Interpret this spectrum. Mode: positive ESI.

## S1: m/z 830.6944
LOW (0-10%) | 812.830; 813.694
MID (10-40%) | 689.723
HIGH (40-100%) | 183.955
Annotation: Best ion formula, uncertain: C48H97NO7P+. RT = 68.9 min

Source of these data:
Sample origin: Homo sapiens
Acquired on: LTQ Orbitrap Velos
Preparation in this study: MPLEx chloroform/methanol extraction; lipid (organic) phase dried and analysed by LC-MS/MS in positive mode on an LTQ Orbitrap Velos.
Time: 0 hours
Material: Calu-3 2B4 cells
Method: lipidomics, positive mode
Treatment: MERS-CoV delta16 mutant infection
Study: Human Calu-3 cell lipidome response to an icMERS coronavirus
